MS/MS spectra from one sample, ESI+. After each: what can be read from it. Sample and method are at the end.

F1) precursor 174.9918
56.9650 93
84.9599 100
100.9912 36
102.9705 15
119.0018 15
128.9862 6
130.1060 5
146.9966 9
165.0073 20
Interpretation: Probably not a sample metabolite as such: calcium adduct ion, CaC4H7O5+. Observed at 148 s.

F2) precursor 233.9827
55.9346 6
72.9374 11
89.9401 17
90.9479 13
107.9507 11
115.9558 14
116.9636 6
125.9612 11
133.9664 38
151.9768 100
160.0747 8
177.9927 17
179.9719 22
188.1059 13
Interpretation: Reads as inorganic or metal-containing ion. Observed at 150 s.

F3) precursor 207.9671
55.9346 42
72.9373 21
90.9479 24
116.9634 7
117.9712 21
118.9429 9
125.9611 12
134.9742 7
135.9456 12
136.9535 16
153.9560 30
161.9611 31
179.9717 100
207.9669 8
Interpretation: Reads as inorganic or metal-containing ion. Observed at 149 s.

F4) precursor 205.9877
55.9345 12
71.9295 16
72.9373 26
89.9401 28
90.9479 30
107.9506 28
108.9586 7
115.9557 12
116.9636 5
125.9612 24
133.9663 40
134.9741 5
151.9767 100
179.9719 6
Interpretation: Reads as inorganic or metal-containing ion. Observed at 146 s.

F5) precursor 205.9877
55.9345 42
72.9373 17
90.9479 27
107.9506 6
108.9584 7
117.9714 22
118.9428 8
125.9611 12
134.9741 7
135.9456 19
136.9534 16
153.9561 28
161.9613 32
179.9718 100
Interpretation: Reads as inorganic or metal-containing ion. Observed at 143 s.

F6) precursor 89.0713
53.0137 5
56.9424 9
60.9578 12
72.0446 50 C3H6NO+
72.9373 4
78.0403 2
89.0712 100 C3H9N2O+ (precursor)
Interpretation: Ion C3H9N2O+, likely [M+H]+ of C3H8N2O; structure open. Observed at 150 s.
Candidates for C3H8N2O [M+H]+, with the chance of each: 1,1-Dimethylurea, CN(C)C(N)=O: 0.15; ethylurea, CCNC(N)=O: 0.08; alaninamide, CC(N)C(N)=O: 0.06; beta-alaninamide, NCCC(N)=O: 0.05; other: 0.66

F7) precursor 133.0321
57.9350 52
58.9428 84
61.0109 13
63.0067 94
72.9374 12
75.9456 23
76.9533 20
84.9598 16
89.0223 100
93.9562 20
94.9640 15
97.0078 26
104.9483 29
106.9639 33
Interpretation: Ion formula C5H9O2S+; adduct and structure open. A better scan would help confirm this. Much of the strong signal is not assigned to this ion. Observed at 149 s.

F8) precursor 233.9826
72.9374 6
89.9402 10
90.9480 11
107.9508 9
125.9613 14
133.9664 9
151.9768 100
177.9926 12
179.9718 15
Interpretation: Reads as inorganic or metal-containing ion. Observed at 147 s.

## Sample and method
Organism: Mus musculus
Mass spectrometer: Orbitrap ID-X
Preparation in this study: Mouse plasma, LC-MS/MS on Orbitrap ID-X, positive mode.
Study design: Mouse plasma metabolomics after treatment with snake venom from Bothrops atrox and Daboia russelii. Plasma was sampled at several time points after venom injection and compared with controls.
Method: positive mode, Orbitrap ID-X
Treatment: Daboia russelii venom
Material: plasma
Time: 24 h
Data set: Snake Metabolomics bothrops Daboia
MassIVE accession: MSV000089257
